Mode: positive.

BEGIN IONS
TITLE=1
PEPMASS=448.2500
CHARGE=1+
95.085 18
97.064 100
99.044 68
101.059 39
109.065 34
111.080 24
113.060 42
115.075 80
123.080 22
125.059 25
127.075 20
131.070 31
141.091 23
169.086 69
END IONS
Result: Tentative composition C21H38NO9+. tR 3.1 min.
Assigned peaks: m/z 169.086 C9H13O3+; m/z 141.091 C8H13O2+; m/z 131.070 C6H11O3+; m/z 127.075 C7H11O2+; m/z 125.059 C7H9O2+; m/z 123.080 C8H11O+; m/z 115.075 C6H11O2+; m/z 113.060 C6H9O2+; m/z 111.080 C7H11O+; m/z 109.065 C7H9O+; m/z 101.059 C5H9O2+; m/z 99.044 C5H7O2+; m/z 97.064 C6H9O+; m/z 95.085 C7H11+

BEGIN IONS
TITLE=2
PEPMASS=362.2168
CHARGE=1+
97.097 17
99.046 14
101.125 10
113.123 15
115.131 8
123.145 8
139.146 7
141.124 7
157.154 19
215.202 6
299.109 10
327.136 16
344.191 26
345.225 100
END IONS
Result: The ion is C17H32NO7+. This scan alone may not settle the call. Some main peaks are unassigned, so the spectrum may be mixed. tR 3.2 min.

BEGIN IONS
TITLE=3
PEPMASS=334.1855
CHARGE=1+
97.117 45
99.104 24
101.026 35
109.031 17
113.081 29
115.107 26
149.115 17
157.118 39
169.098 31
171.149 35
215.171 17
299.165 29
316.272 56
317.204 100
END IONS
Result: The ion is C15H28NO7+. This scan alone may not settle the call. Some main peaks are unassigned, so the spectrum may be mixed. tR 3.2 min.

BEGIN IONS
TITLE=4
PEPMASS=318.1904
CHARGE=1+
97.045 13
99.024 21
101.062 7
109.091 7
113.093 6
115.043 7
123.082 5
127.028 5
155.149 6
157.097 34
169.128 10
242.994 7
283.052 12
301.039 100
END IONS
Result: The ion is C15H28NO6+. This scan alone may not settle the call. Some main peaks are unassigned, so the spectrum may be mixed. tR 3.2 min.

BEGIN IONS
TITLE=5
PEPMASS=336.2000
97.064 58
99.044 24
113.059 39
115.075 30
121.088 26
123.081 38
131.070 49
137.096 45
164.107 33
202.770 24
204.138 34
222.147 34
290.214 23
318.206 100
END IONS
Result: Tentative composition C15H30NO7+. Another ion of the same compound would help confirm this. tR 3.2 min.
Assigned peaks: m/z 222.147 C13H20NO2+; m/z 204.138 C13H18NO+; m/z 164.107 C10H14NO+; m/z 137.096 C9H13O+; m/z 131.070 C6H11O3+; m/z 123.081 C8H11O+; m/z 121.088 C8H11N+•; m/z 115.075 C6H11O2+; m/z 113.059 C6H9O2+; m/z 99.044 C5H7O2+; m/z 97.064 C6H9O+

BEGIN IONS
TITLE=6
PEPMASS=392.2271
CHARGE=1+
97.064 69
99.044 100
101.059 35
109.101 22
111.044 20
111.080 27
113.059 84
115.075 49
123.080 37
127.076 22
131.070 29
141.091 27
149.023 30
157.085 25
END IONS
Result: Tentative composition C18H34NO8+. tR 3.3 min.
Assigned peaks: m/z 157.085 C8H13O3+; m/z 149.023 C8H5O3+; m/z 141.091 C8H13O2+; m/z 131.070 C6H11O3+; m/z 127.076 C7H11O2+; m/z 123.080 C8H11O+; m/z 115.075 C6H11O2+; m/z 113.059 C6H9O2+; m/z 111.080 C7H11O+; m/z 111.044 C6H7O2+; m/z 109.101 C8H13+; m/z 101.059 C5H9O2+; m/z 99.044 C5H7O2+; m/z 97.064 C6H9O+

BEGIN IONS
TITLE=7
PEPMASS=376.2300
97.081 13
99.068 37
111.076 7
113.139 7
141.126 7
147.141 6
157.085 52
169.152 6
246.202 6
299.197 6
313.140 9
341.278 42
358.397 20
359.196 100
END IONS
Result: The ion is C18H34NO7+. This scan alone may not settle the call. tR 3.3 min.

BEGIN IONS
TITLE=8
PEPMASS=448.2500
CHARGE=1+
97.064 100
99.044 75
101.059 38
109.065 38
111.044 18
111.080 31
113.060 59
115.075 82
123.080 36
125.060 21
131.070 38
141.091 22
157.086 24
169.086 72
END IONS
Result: Tentative composition C21H38NO9+. tR 3.3 min.
Assigned peaks: m/z 169.086 C9H13O3+; m/z 157.086 C8H13O3+; m/z 141.091 C8H13O2+; m/z 131.070 C6H11O3+; m/z 125.060 C7H9O2+; m/z 123.080 C8H11O+; m/z 115.075 C6H11O2+; m/z 113.060 C6H9O2+; m/z 111.080 C7H11O+; m/z 111.044 C6H7O2+; m/z 109.065 C7H9O+; m/z 101.059 C5H9O2+; m/z 99.044 C5H7O2+; m/z 97.064 C6H9O+

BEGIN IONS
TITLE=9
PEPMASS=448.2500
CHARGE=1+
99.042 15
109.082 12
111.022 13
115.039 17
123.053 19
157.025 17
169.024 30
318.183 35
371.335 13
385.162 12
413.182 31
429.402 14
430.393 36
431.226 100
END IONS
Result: Mass differences fit NH3 to 431.226. Small ions: 115.039 C5H7O3+. Formula: undetermined. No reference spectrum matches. tR 3.3 min.

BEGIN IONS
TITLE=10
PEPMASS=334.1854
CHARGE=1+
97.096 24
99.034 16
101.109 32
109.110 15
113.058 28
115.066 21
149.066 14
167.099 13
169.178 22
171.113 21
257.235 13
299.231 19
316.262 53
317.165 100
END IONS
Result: The ion is C15H28NO7+. This scan alone may not settle the call. Some main peaks are unassigned, so the spectrum may be mixed. tR 3.4 min.

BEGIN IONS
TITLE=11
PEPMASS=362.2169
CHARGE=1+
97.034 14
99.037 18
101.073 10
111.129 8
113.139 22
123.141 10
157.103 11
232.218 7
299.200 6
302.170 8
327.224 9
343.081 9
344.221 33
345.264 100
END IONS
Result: The ion is C17H32NO7+. This scan alone may not settle the call. Some main peaks are unassigned, so the spectrum may be mixed. tR 3.4 min.

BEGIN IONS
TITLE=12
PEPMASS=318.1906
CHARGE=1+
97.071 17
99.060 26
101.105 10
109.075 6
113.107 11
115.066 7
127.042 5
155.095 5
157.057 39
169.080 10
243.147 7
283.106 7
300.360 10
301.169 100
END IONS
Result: The ion is C15H28NO6+. This scan alone may not settle the call. Some main peaks are unassigned, so the spectrum may be mixed. tR 3.4 min.

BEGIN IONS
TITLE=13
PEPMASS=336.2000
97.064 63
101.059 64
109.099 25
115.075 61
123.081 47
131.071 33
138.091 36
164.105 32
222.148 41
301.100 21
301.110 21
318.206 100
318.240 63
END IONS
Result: Tentative composition C15H30NO7+. Another ion of the same compound would help confirm this. tR 3.4 min.
Assigned peaks: m/z 222.148 C13H20NO2+; m/z 138.091 C8H12NO+; m/z 131.071 C6H11O3+; m/z 123.081 C8H11O+; m/z 115.075 C6H11O2+; m/z 101.059 C5H9O2+; m/z 97.064 C6H9O+

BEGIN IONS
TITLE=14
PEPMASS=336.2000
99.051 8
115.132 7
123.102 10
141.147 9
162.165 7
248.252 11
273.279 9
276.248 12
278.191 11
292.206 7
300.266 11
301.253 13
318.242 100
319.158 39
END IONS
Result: Tentative composition C15H30NO7+. This scan alone may not settle the call. Some main peaks are unassigned, so the spectrum may be mixed. tR 3.4 min.

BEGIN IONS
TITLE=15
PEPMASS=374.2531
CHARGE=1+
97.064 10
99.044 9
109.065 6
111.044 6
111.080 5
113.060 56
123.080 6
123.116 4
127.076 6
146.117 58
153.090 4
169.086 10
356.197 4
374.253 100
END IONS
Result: Tentative composition C19H36NO6+. tR 3.4 min.
Assigned peaks: m/z 374.253 C19H36NO6+ (precursor); m/z 169.086 C9H13O3+; m/z 153.090 C9H13O2+; m/z 146.117 C7H16NO2+; m/z 127.076 C7H11O2+; m/z 123.116 C9H15+; m/z 123.080 C8H11O+; m/z 113.060 C6H9O2+; m/z 111.080 C7H11O+; m/z 111.044 C6H7O2+; m/z 109.065 C7H9O+; m/z 99.044 C5H7O2+; m/z 97.064 C6H9O+

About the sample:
Instrument: LTQ Velos ETD
Method: LC-MS/MS lipidomics, positive mode
Run type: blank
Data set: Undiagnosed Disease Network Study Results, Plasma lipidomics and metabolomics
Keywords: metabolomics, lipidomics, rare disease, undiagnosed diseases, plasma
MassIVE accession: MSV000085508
